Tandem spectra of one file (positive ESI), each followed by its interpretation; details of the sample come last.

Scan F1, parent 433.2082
50.995 14
116.072 18
144.083 14
146.060 39 C9H8NO+
157.138 13
170.062 21
173.056 29 C6H9N2O4+
183.110 19
188.070 100 C11H10NO2+
189.073 22
205.098 46 C11H13N2O2+
217.084 13
229.016 13
229.043 13 C8H9N2O6+
236.024 13
237.049 13 C10H9N2O5+ loss of C11H20N2O
259.069 13 C13H11N2O4+ loss of C8H18N2O2
300.975 14
What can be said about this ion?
Likely formula C21H28N4O6 ([M+H]+, ion C21H29N4O6+). Estimated probability 0.85. Observed at 133 s.
Chance of each structure for C21H28N4O6 [M+H]+: CC(C)C(NC(=O)C(N)CCC(=O)NC(Cc1c[nH]c2ccccc12)C(=O)O)C(=O)O (in silico) (5%); CC(C)C(NC(=O)C(N)CCC(=O)O)C(=O)NC(Cc1c[nH]c2ccccc12)C(=O)O (4%); CC(C)(C)OC(=O)NC(CCC(=O)NC(Cc1c[nH]c2ccccc12)C(=O)O)C(N)=O (4%); not listed (87%)

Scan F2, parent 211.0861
98.061 10
115.054 45 C9H7+ loss of C4H4N2O
116.060 13
135.848 12
138.129 18
139.055 11 C11H7+ loss of C2H4N2O
140.049 46 C10H6N+ loss of C3H5NO
141.053 10
142.066 15 C10H8N+ loss of C3H3NO
166.948 13
167.060 34 C11H7N2+ loss of C2H4O
168.069 29
169.075 100 C11H9N2+ loss of C2H2O
192.067 31
193.076 52 C13H9N2+ loss of H2O
193.113 10
194.079 15
211.088 27 C13H11N2O+ precursor
What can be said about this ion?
[M+H]+ of C13H10N2O; a weak lead is 1-acetyl beta carboline, CC(=O)c1nccc2c1[nH]c1ccccc12 or something close to it. Estimated probability 0.55. Observed at 311 s.
Chance of each structure for C13H10N2O [M+H]+: 1-acetyl beta carboline, CC(=O)c1nccc2c1[nH]c1ccccc12 (46%); 1-(1H-perimidin-2-yl)ethanone, CC(=O)C1=Nc2cccc3cccc(c23)N1 (6%); 1-(9H-pyrido[3,4-b]indol-4-yl)ethanone, CC(=O)c1cncc2[nH]c3ccccc3c12 (3%); not listed (45%)

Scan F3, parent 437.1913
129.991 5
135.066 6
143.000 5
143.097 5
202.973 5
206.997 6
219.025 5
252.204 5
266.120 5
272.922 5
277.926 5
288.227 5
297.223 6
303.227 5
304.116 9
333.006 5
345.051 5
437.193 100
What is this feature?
Tentative composition C24H30NaO6+. This ion alone may not settle the call. Observed at 366 s.

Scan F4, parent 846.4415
119.086 20 C9H11+
120.088 3
131.001 2
135.079 8 C9H11O+
147.068 2
175.884 2
281.137 20 C15H21O5+
282.147 4 C18H20NO2+
415.211 28 C24H31O6+
416.212 8 C16H34NO11+
417.217 3
432.241 4
433.241 3
434.174 3
437.193 100 C26H29O6+
438.197 5
453.177 2
Annotation?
Tentative composition C48H64NO12+. This ion alone may not settle the call. Estimated probability 0.70. Observed at 368 s.

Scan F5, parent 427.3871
83.086 14 C6H11+
85.098 10
86.101 10
102.092 11 C5H12NO+
109.101 9 C8H13+
123.112 11
149.018 11
202.113 10
203.058 10
209.039 12
215.979 10
269.109 10
285.003 9
292.271 9
324.325 100 C21H42NO+ loss of C4H9NO2
325.331 10
326.343 11 C21H44NO+ loss of C4H7NO2
343.141 9
Identity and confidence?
Likely formula C25H50N2O3 ([M+H]+, ion C25H51N2O3+). Likely class: Carboxylic acids and derivatives. Estimated probability 0.75. Observed at 444 s.
Chance of each structure for C25H50N2O3 [M+H]+: carboxymethyl-dimethyl-[3-(octadecanoylamino)propyl]azanium, CCCCCCCCCCCCCCCCCC(=O)NCCC[N+](C)(C)CC(=O)[O-] (42%); CC(C)CCCCCCCCCCCCCCC(=O)NCCC[N+](C)(C)CC(=O)[O-] (8%); not listed (50%)

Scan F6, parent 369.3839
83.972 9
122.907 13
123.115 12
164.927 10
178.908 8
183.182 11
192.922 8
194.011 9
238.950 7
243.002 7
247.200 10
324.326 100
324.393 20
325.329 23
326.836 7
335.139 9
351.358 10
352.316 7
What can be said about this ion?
Likely formula C23H48N2O ([M+H]+, ion C23H49N2O+). Observed at 471 s.

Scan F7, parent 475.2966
92.059 8
127.041 8
147.123 8
171.983 8
197.083 8
234.962 8
242.778 8
251.045 100 C12H12O4P+
252.050 13
307.108 57 C16H20O4P+ loss of C12H24
308.113 18
309.111 12
363.170 52 C20H28O4P+ loss of C8H16
364.170 23
365.194 8
392.986 8
417.194 8
419.244 13
What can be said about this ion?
Tentative composition C28H44O4P+. Likely class: Organic phosphoric acids and derivatives. Estimated probability 0.81. Observed at 503 s.
Chance of each structure for C28H43O4P [M+H]+: CC(C)(C)CC(C)(C)c1ccc(OP(=O)(O)Oc2ccc(C(C)(C)CC(C)(C)C)cc2)cc1 (19%); bis(4-tert-butylphenyl) 2-ethylhexyl phosphate, CCCCC(CC)COP(=O)(Oc1ccc(C(C)(C)C)cc1)Oc1ccc(C(C)(C)C)cc1 (18%); bis(2,4-ditert-butylphenyl) hydrogen phosphate, CC(C)(C)c1ccc(OP(=O)(O)Oc2ccc(C(C)(C)C)cc2C(C)(C)C)c(C(C)(C)C)c1 (4%); not listed (59%)

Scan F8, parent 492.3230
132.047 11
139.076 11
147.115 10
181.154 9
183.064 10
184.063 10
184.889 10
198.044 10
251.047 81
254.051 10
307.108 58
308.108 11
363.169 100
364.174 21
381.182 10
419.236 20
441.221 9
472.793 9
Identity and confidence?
Tentative composition C30H42N3O3+. Observed at 505 s.

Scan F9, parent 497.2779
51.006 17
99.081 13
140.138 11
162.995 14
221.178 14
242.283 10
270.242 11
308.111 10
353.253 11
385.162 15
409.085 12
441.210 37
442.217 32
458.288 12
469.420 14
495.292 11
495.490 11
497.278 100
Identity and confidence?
Tentative composition C28H43NaO4P+. This ion alone may not settle the call. Some main peaks are unassigned, so the spectrum may be mixed. Observed at 506 s.

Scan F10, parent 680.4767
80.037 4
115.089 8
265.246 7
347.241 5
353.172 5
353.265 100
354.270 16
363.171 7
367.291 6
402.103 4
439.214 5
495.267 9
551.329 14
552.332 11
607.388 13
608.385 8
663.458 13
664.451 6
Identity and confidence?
Tentative composition C42H67NO4P+. Observed at 507 s.

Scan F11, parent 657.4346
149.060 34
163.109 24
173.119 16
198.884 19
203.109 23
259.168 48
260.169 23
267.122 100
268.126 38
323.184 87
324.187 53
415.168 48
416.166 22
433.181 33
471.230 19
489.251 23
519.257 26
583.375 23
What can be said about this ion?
Tentative composition C39H61O8+. This scan alone may not settle the call. Observed at 512 s.

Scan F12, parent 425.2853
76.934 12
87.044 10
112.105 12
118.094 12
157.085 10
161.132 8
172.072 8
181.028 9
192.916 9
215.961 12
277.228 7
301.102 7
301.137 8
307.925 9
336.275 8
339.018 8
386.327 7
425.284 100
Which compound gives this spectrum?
Tentative composition C22H42NaO6+. This scan alone may not settle the call. Observed at 517 s.

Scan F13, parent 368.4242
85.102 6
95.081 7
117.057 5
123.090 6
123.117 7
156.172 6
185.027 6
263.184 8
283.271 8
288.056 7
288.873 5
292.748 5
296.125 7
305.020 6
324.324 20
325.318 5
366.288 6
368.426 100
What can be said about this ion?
Tentative composition C25H54N+. This scan alone may not settle the call. Observed at 530 s.

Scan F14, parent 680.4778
131.081 19
161.112 9
192.886 9
347.000 9
363.165 11
495.264 72 C30H40O4P+ loss of C12H27N
496.267 29
497.267 9
551.326 100 C34H48O4P+ loss of C8H19N
552.333 32
607.387 78 C38H56O4P+ loss of C4H11N
608.398 33
609.403 11
663.450 71 C42H64O4P+ loss of NH3
664.444 14 C41H63NO4P+ loss of CH4
665.459 24
677.412 10
678.409 10
Best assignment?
Tentative composition C42H67NO4P+. Estimated probability 0.57. Observed at 536 s.

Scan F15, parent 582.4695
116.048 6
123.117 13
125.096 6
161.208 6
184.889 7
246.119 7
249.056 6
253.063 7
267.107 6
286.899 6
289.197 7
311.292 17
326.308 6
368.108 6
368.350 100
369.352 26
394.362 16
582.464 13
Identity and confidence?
Low-mass fragments fit 125.096 C8H13O+, 123.117 C9H15+. Observed at 542 s.

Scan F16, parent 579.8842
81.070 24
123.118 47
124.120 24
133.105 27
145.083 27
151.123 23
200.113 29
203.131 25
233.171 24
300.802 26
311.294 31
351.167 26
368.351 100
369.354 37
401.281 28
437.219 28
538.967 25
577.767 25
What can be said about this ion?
Low-mass fragments fit 151.123 C9H15N2+, 81.070 C6H9+. Observed at 544 s.

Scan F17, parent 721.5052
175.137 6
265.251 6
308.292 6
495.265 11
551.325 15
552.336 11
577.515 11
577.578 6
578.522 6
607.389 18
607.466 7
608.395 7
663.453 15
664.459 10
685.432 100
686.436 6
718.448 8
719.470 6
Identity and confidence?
Tentative composition C44H70N2O4P+. This ion alone may not settle the call. Some main peaks are unassigned, so the spectrum may be mixed. Observed at 568 s.

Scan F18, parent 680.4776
371.157 4
397.341 5
439.201 9 C26H32O4P+
440.208 5
495.264 76 C30H40O4P+ loss of C12H27N
496.271 15
497.269 5
551.328 64 C34H48O4P+ loss of C8H19N
552.328 32
553.332 7
607.388 100 C38H56O4P+ loss of C4H11N
607.484 4
608.392 34
609.393 20
663.452 54 C42H64O4P+ loss of NH3
664.456 17
664.523 4
677.415 7
Annotation?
Likely Tris(2,4-di-tert-butylphenyl)phosphate, CC(C)(C)c1ccc(OP(=O)(Oc2ccc(C(C)(C)C)cc2C(C)(C)C)Oc2ccc(C(C)(C)C)cc2C(C)(C)C)c(C(C)(C)C)c1 or a close isomer (C42H63O4P, [M+NH4]+). Likely class: Organic phosphoric acids and derivatives. Estimated probability 0.73. Observed at 569 s.
Chance of each structure for C42H63O4P [M+NH4]+: Tris(2,4-di-tert-butylphenyl)phosphate, CC(C)(C)c1ccc(OP(=O)(Oc2ccc(C(C)(C)C)cc2C(C)(C)C)Oc2ccc(C(C)(C)C)cc2C(C)(C)C)c(C(C)(C)C)c1 (37%); not listed (63%)

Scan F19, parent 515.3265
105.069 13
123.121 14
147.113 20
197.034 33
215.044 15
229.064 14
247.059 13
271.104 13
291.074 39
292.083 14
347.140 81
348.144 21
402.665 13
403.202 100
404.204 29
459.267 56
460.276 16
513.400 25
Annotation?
Tentative composition C31H48O4P+. This scan alone may not settle the call. Observed at 576 s.

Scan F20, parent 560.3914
181.125 16
190.120 12 C10H17NNaO+
190.149 13
197.156 11
207.098 12 C10H16NaO3+
218.114 13 C11H17NNaO2+
236.126 41
254.135 25 C11H21NNaO4+
305.174 23 C18H25O4+
388.244 21 C21H35NNaO4+ loss of C10H20O2
389.247 13
448.269 29 C23H39NNaO6+ loss of C8H16
448.309 12
449.274 22
500.370 44 C29H51NNaO4+ loss of C2H4O2
557.564 12
558.485 15
560.390 100 C31H55NNaO6+ precursor
Annotation?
Likely formula C31H55NO6 ([M+Na]+, ion C31H55NNaO6+). This scan alone may not settle the call. Estimated probability 0.78. Observed at 584 s.

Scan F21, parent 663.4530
87.046 12
155.103 12
226.045 12
311.095 14
383.135 30
439.207 27
495.265 100 C30H40O4P+ loss of C12H24
496.268 38
497.272 23
551.329 89 C34H48O4P+ loss of C8H16
552.334 76
553.332 14
607.389 56 C38H56O4P+ loss of C4H8
607.471 16
608.404 16
660.472 19
661.476 13
663.446 27 C42H64O4P+ precursor
Best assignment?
[M+H]+ of C42H63O4P; a weak lead is Tris(2,4-di-tert-butylphenyl)phosphate, CC(C)(C)c1ccc(OP(=O)(Oc2ccc(C(C)(C)C)cc2C(C)(C)C)Oc2ccc(C(C)(C)C)cc2C(C)(C)C)c(C(C)(C)C)c1 or something close to it. Likely class: Organic phosphoric acids and derivatives. Estimated probability 0.58. Observed at 586 s.
Chance of each structure for C42H63O4P [M+H]+: Tris(2,4-di-tert-butylphenyl)phosphate, CC(C)(C)c1ccc(OP(=O)(Oc2ccc(C(C)(C)C)cc2C(C)(C)C)Oc2ccc(C(C)(C)C)cc2C(C)(C)C)c(C(C)(C)C)c1 (43%); tris(2,6-ditert-butylphenyl) phosphate, CC(C)(C)c1cccc(C(C)(C)C)c1OP(=O)(Oc1c(C(C)(C)C)cccc1C(C)(C)C)Oc1c(C(C)(C)C)cccc1C(C)(C)C (4%); not listed (53%)

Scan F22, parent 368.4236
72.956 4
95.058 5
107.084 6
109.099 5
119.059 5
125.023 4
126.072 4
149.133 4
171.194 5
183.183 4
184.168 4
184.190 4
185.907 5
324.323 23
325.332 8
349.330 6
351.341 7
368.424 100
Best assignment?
Tentative composition C25H54N+. This scan alone may not settle the call. Observed at 594 s.

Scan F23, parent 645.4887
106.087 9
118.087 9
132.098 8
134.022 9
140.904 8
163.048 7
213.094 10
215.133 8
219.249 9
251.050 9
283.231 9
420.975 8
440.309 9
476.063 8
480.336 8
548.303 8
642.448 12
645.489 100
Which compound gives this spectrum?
Tentative composition C34H70NaO9+. This ion alone may not settle the call. Observed at 602 s.

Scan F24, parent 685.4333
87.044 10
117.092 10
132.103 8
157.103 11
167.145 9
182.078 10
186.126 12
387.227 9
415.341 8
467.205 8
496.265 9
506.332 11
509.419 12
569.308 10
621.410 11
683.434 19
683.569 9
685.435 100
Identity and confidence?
Tentative composition C42H63NaO4P+. This ion alone may not settle the call. Observed at 603 s.

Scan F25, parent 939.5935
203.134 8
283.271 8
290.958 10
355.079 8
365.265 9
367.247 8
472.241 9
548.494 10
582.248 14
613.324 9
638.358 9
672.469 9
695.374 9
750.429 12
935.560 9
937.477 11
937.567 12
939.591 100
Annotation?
Tentatively CC(C)(C)c1cc(CCC(=O)OCC(CO)(COC(=O)CCc2cc(C(C)(C)C)c(O)c(C(C)(C)C)c2)COC(=O)CCc2cc(C(C)(C)C)c(O)c(C(C)(C)C)c2)cc(C(C)(C)C)c1O (C56H84O10, [M+Na]+). This ion alone may not settle the call. Estimated probability 0.67. Observed at 609 s.

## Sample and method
Source given for the study: Homo sapiens
Acquired on: maXis
Preparation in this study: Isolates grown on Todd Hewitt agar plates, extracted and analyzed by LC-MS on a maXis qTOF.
Medium: Todd Hewitt agar
Material: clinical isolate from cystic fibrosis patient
Title: CF Strains Todd Hewitt Agar
Tags: Cystic fibrosis, bacterial isolates
Repository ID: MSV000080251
